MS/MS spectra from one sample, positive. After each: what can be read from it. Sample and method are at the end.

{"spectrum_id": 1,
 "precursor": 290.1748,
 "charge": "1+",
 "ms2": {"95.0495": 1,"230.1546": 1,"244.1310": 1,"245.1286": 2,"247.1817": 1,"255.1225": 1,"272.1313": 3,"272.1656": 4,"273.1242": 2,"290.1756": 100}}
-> Best ion formula, uncertain: C17H24NO3+. Observed at 179 s.
Peaks:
- 95.0495: C6H7O+
- 230.1546: C15H20NO+
- 272.1656: C17H22NO2+
- 290.1756: precursor

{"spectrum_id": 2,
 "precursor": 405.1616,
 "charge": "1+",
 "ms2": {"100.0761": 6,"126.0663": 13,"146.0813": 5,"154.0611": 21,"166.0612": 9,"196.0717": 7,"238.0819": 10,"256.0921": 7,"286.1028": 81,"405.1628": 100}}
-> Small ions: 154.0611 C6H8N3O2+, 146.0813 C6H12NO3+, 126.0663 C5H8N3O+, 100.0761 C5H10NO+. Observed at 181 s.

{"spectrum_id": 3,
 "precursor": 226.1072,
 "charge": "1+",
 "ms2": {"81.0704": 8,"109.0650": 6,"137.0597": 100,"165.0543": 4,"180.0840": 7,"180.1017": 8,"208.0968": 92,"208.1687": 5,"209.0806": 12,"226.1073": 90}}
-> C11H16NO4+; most likely C11H15NO4 as [M+H]+. No structure assigned. Observed at 186 s.
Peaks:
- 81.0704: C6H9+
- 109.0650: C7H9O+
- 137.0597: C8H9O2+
- 165.0543: C9H9O3+
- 180.1017: C10H14NO2+
- 208.0968: C11H14NO3+
- 209.0806: C11H13O4+
- 226.1073: precursor

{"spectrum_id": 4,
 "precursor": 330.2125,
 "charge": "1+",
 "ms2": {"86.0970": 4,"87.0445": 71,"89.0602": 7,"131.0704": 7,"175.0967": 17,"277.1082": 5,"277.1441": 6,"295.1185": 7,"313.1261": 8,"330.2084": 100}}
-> Small ions: 89.0602 C4H9O2+, 87.0445 C4H7O2+, 86.0970 C5H12N+. Observed at 187 s.

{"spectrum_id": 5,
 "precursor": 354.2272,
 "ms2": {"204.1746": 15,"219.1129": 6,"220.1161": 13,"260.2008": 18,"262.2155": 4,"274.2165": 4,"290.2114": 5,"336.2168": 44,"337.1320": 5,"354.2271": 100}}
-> C19H32NO5+; most likely C19H31NO5 as [M+H]+. No structure assigned. Observed at 189 s.
Peaks:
- 204.1746: C14H22N+
- 260.2008: C17H26NO+
- 274.2165: C18H28NO+
- 290.2114: C18H28NO2+
- 336.2168: C19H30NO4+
- 354.2271: precursor

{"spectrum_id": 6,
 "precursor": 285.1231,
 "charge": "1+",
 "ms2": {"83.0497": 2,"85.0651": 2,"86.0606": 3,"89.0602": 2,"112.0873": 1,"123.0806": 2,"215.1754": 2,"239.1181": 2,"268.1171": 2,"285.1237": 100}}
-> C16H17N2O3+; most likely C16H16N2O3 as [M+H]+. No structure assigned. Observed at 190 s.
Peaks:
- 83.0497: C5H7O+
- 85.0651: C5H9O+
- 86.0606: C4H8NO+
- 239.1181: C15H15N2O+
- 285.1237: precursor

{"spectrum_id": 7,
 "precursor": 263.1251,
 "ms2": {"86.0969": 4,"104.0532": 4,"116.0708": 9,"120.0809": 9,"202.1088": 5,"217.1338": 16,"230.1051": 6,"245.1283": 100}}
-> Small ions: 120.0809 C8H10N+, 116.0708 C5H10NO2+. Observed at 190 s.

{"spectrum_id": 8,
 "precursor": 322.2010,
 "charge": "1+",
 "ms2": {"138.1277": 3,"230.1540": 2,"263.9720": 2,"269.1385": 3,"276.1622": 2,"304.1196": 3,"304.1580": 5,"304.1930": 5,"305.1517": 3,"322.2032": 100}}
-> Ion formula C18H28NO4+; adduct and structure open. Observed at 190 s.

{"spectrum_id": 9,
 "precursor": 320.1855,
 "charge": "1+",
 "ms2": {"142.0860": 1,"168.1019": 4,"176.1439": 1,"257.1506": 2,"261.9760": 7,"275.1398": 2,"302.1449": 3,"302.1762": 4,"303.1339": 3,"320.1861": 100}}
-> Best ion formula, uncertain: C18H26NO4+. Observed at 192 s.

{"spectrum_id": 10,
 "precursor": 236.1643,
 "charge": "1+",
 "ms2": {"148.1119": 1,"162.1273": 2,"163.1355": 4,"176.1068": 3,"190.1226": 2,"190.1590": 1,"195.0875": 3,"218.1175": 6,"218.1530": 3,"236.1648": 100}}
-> Best ion formula, uncertain: C14H22NO2+. Observed at 194 s.
Peaks:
- 148.1119: C10H14N+
- 162.1273: C11H16N+
- 163.1355: C11H17N+•
- 176.1068: C11H14NO+
- 190.1226: C12H16NO+
- 190.1590: C13H20N+
- 236.1648: precursor

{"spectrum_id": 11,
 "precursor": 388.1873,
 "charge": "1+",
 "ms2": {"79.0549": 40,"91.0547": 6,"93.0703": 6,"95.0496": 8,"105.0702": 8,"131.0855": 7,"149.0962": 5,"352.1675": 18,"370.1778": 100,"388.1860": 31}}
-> Neutral losses: H2O to 370.1778, 2 H2O to 352.1675. Candidate ion formulas, none certain: C18H31NO6P+ (97% of fragment height); C20H26N3O5+ (93% of fragment height). The first would be C18H30NO6P as [M+H]+. Assuming C18H31NO6P+: fragments: 370.1778 C18H29NO5P+, 352.1675 C18H27NO4P+, 149.0962 C10H13O+, 131.0855 C10H11+, 105.0702 C8H9+, 95.0496 C6H7O+, 93.0703 C7H9+, 91.0547 C7H7+, 79.0549 C6H7+. Observed at 196 s.

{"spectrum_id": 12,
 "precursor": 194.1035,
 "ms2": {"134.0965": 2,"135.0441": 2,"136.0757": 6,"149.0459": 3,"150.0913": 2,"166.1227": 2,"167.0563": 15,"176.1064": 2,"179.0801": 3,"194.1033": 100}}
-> Reads as siloxane background ion. Observed at 196 s.

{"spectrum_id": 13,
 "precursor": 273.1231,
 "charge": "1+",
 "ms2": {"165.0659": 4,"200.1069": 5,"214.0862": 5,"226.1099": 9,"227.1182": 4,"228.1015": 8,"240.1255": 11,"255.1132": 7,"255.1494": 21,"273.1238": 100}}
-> Ion formula C15H17N2O3+; adduct and structure open. Observed at 197 s.
Peaks:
- 165.0659: C8H9N2O2+
- 200.1069: C13H14NO+
- 214.0862: C13H12NO2+
- 226.1099: C14H14N2O+•
- 227.1182: C14H15N2O+
- 228.1015: C14H14NO2+
- 255.1132: C15H15N2O2+
- 273.1238: precursor

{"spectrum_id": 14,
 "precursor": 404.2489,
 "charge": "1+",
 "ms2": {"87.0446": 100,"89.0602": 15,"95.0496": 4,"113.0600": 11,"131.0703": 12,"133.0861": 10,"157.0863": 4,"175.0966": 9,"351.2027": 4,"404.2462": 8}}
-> Best ion formula, uncertain: C16H38NO10+. This ion alone may not settle the call. Observed at 198 s.
Peaks:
- 87.0446: C4H7O2+
- 89.0602: C4H9O2+
- 113.0600: C6H9O2+
- 131.0703: C6H11O3+
- 175.0966: C8H15O4+
- 351.2027: C16H31O8+
- 404.2462: precursor

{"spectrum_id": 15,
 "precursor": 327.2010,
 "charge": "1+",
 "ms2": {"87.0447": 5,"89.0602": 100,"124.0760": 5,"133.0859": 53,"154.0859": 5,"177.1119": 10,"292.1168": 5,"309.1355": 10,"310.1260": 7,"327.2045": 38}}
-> Likely heptaethylene glycol, OCCOCCOCCOCCOCCOCCOCCO or a close isomer (C14H30O8, [M+H]+). Observed at 199 s.
Peaks:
- 87.0447: C4H7O2+
- 89.0602: C4H9O2+
- 177.1119: C8H17O4+
- 327.2045: precursor
Possible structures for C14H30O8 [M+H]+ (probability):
- 47% heptaethylene glycol, OCCOCCOCCOCCOCCOCCOCCO
- 53% none of these

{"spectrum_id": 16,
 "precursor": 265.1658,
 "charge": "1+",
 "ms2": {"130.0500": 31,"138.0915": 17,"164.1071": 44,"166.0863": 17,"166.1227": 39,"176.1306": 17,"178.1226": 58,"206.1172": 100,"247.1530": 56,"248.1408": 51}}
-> Neutral losses: NH3 to 248.1408. Small ions: 166.1227 C10H16NO+, 164.1071 C10H14NO+, 138.0915 C8H12NO+. Observed at 201 s.

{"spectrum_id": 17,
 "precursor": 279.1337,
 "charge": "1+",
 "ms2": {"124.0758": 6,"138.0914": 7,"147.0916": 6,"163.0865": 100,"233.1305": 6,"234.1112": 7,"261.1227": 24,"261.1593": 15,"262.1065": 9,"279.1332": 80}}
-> Best ion formula, uncertain: C14H19N2O4+. Observed at 205 s.
Peaks:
- 124.0758: C7H10NO+
- 138.0914: C8H12NO+
- 147.0916: C9H11N2+
- 163.0865: C9H11N2O+
- 279.1332: precursor

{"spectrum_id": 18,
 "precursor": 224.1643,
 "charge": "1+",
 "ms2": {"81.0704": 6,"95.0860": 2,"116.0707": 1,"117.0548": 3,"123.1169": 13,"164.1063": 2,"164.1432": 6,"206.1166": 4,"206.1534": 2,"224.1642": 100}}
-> Best ion formula, uncertain: C13H22NO2+. Observed at 206 s.
Peaks:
- 81.0704: C6H9+
- 95.0860: C7H11+
- 116.0707: C5H10NO2+
- 123.1169: C9H15+
- 164.1432: C11H18N+
- 206.1534: C13H20NO+
- 224.1642: precursor

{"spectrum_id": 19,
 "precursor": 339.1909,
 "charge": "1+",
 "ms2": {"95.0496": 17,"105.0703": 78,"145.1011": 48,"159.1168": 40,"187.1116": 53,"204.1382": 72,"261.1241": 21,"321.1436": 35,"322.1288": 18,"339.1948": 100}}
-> Candidate ion formulas, none certain: C17H27N2O5+ (60% of fragment height). The first would be C17H26N2O5 as [M+H]+. Assuming C17H27N2O5+: peaks explained: 261.1241 C14H17N2O3+, 204.1382 C13H18NO+, 187.1116 C13H15O+, 159.1168 C12H15+, 145.1011 C11H13+, 105.0703 C8H9+, 95.0496 C6H7O+. Observed at 206 s.

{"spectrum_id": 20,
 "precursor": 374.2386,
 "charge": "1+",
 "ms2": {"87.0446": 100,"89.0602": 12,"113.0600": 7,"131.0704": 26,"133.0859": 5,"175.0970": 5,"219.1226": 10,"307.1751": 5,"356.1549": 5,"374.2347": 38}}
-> Best ion formula, uncertain: C15H36NO9+. Observed at 207 s.
Peaks:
- 87.0446: C4H7O2+
- 89.0602: C4H9O2+
- 113.0600: C6H9O2+
- 131.0704: C6H11O3+
- 175.0970: C8H15O4+
- 307.1751: C14H27O7+
Possible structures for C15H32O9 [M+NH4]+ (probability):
- 41% COC(O)COCCOCCOCCOCCOCCOCCO
- 59% none of these

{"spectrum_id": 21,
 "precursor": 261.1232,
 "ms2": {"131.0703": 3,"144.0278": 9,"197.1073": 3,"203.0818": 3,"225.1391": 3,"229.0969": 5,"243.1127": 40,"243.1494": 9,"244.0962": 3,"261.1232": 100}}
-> Best ion formula, uncertain: C14H17N2O3+. A better scan would help confirm this. Observed at 207 s.
Peaks:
- 131.0703: C6H11O3+
- 197.1073: C13H13N2+
- 203.0818: C11H11N2O2+
- 229.0969: C13H13N2O2+
- 243.1127: C14H15N2O2+
- 261.1232: precursor

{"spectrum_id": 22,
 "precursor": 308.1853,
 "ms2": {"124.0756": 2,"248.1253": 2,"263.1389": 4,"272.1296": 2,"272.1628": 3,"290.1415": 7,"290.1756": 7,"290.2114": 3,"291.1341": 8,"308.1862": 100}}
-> C17H26NO4+; most likely C17H25NO4 as [M+H]+. No structure assigned. Observed at 208 s.
Peaks:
- 124.0756: C7H10NO+
- 290.1756: C17H24NO3+
- 308.1862: precursor

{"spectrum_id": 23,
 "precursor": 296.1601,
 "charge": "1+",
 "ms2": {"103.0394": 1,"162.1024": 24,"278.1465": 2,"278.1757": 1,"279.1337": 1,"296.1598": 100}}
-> C14H22N3O4+; most likely C14H21N3O4 as [M+H]+. No structure assigned. A better scan would help confirm this. Observed at 212 s.
Peaks:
- 162.1024: C9H12N3+
- 296.1598: precursor
Possible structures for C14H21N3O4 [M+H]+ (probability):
- 17% Cc1cc2nc(N)n(CC(O)C(O)C(O)CO)c2cc1C (in silico)
- 83% none of these

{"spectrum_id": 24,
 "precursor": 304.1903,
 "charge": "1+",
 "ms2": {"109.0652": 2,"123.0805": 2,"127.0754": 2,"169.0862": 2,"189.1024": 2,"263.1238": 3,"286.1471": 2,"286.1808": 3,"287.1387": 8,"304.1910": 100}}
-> Ion formula C18H26NO3+; adduct and structure open. A better scan would help confirm this. Observed at 213 s.

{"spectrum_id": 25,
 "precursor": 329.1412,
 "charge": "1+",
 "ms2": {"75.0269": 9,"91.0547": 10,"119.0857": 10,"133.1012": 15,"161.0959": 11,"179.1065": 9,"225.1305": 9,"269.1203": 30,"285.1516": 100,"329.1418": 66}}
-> Neutral losses: CO2 to 285.1516, C2H4O2 to 269.1203. Small ions: 119.0857 C9H11+, 91.0547 C7H7+. Observed at 214 s.

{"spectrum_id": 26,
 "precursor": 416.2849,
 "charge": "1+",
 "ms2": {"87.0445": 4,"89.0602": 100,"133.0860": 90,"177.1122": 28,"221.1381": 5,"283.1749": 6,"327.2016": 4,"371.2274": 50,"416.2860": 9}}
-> C18H42NO9+; most likely C18H38O9 as [M+NH4]+. No structure assigned. Class: Organooxygen compounds. Observed at 214 s.
Peaks:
- 89.0602: C4H9O2+
- 177.1122: C8H17O4+
- 221.1381: C10H21O5+
- 283.1749: C12H27O7+
- 371.2274: C16H35O9+
- 416.2860: precursor
Possible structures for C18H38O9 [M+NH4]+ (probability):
- 41% 3,6,9,12,15,18,21,24-octaoxahexacosan-1-ol, CCOCCOCCOCCOCCOCCOCCOCCOCCO
- 59% none of these

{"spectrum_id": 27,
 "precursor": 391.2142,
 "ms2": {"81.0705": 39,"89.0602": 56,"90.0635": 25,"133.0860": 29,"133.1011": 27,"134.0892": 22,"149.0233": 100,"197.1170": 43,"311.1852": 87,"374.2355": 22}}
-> Small ions: 149.0233 C8H5O3+, 89.0602 C4H9O2+, 81.0705 C6H9+. Possible markers: 149.0233 (phthalate), 89.0602 (polyethylene glycol unit). Observed at 215 s.

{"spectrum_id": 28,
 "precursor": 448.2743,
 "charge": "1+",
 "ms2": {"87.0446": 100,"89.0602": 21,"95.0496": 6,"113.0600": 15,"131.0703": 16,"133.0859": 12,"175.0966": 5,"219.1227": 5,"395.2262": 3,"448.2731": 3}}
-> Best ion formula, uncertain: C18H42NO11+. Observed at 216 s.
Peaks:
- 87.0446: C4H7O2+
- 89.0602: C4H9O2+
- 95.0496: C6H7O+
- 113.0600: C6H9O2+
- 131.0703: C6H11O3+
- 175.0966: C8H15O4+
- 219.1227: C10H19O5+
- 448.2731: precursor

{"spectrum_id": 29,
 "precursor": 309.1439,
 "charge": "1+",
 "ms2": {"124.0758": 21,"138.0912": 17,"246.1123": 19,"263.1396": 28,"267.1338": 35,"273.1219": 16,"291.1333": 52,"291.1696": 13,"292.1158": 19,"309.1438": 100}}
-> Ion formula C15H21N2O5+; adduct and structure open. Observed at 216 s.
Peaks:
- 124.0758: C7H10NO+
- 138.0912: C8H12NO+
- 246.1123: C14H16NO3+
- 263.1396: C14H19N2O3+
- 267.1338: C13H19N2O4+
- 309.1438: precursor

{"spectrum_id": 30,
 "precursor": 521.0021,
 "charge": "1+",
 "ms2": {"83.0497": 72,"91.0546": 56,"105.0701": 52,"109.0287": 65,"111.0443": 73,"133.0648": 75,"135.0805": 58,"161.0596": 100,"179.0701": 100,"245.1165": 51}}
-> Small ions: 135.0805 C9H11O+, 133.0648 C9H9O+, 111.0443 C6H7O2+, 109.0287 C6H5O2+, 105.0701 C8H9+, 91.0546 C7H7+, 83.0497 C5H7O+. Possible markers: 91.0546 (benzyl or tropylium). Observed at 217 s.

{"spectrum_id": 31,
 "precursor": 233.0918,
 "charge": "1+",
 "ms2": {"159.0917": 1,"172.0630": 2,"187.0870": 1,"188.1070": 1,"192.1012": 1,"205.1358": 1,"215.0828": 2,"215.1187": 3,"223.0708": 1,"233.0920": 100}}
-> C12H13N2O3+; most likely C12H12N2O3 as [M+H]+. No structure assigned. Observed at 218 s.
Peaks:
- 159.0917: C10H11N2+
- 172.0630: C10H8N2O+•
- 187.0870: C11H11N2O+
- 215.0828: C12H11N2O2+
- 233.0920: precursor
Possible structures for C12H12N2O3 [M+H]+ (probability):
- 16% nalidixic acid, CCn1cc(C(=O)O)c(=O)c2ccc(C)nc21
- 84% none of these

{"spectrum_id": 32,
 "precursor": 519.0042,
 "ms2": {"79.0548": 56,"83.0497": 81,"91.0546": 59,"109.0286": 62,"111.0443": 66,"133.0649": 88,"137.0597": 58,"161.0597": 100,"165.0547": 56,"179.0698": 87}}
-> Small ions: 111.0443 C6H7O2+, 109.0286 C6H5O2+, 91.0546 C7H7+, 83.0497 C5H7O+, 79.0548 C6H7+. Possible markers: 91.0546 (benzyl or tropylium). Observed at 219 s.

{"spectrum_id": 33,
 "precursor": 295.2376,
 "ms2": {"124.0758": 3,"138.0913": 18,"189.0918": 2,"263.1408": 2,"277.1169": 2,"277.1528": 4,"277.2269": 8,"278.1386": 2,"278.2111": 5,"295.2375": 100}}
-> Best ion formula, uncertain: C17H31N2O2+. Observed at 219 s.

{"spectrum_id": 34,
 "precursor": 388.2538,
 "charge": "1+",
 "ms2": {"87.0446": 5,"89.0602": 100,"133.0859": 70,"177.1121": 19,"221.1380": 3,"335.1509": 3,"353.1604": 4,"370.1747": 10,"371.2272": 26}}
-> [M+NH4]+ of C16H34O9, probably Octaethylene glycol, OCCOCCOCCOCCOCCOCCOCCOCCO. Class: Organooxygen compounds. Observed at 220 s.
Peaks:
- 87.0446: C4H7O2+
- 89.0602: C4H9O2+
- 177.1121: C8H17O4+
Possible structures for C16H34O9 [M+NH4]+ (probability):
- 89% Octaethylene glycol, OCCOCCOCCOCCOCCOCCOCCOCCO
- 11% none of these

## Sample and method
Source given for the study: environmental samples
Instrument: Q Exactive
Preparation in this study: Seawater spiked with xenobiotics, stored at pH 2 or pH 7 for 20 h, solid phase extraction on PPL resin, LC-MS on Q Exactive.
Sample metadata: treatment: xenobiotic mix spike; time: 20 h; storage ph: 7; dose: 0 ng; material: seawater extracted on PPL resin; setting: coastal seawater pier
Dataset: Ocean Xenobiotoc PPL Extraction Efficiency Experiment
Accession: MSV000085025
